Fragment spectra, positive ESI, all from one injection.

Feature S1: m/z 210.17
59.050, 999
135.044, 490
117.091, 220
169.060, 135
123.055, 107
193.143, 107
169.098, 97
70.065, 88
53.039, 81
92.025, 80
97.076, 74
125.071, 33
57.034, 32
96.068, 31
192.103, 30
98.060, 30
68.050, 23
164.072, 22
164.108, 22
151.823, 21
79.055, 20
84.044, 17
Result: Fragments with one fitting formula: 97.076 C5H9N2+. No confident formula. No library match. RT = 320 s

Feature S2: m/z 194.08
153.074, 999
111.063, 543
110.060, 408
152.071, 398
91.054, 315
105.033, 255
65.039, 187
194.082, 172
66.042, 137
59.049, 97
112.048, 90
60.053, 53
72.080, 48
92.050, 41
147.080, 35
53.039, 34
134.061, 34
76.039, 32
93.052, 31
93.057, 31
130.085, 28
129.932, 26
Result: Fragments with one fitting formula: 152.071 C8H10NO2+, 110.060 C6H8NO+, 91.054 C7H7+, 65.039 C5H5+, 59.049 C3H7O+. Commonly read as 91.054 (benzyl or tropylium), though other structures fit. No confident formula. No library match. RT = 320 s

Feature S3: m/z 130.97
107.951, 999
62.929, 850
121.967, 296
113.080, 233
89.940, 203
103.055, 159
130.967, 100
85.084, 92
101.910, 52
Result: Reads as inorganic or metal-containing ion. Confidence 0.80. RT = 320 s

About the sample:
Species: Homo sapiens
MS platform: Q Exactive
Clinical group: resistant hypertension patients
Extract: chloroform/methanol/water (1:3:1)
Smoking: ExSmoker
Material: urine
Method: pHILIC, Q Exactive, positive mode MS/MS
Study: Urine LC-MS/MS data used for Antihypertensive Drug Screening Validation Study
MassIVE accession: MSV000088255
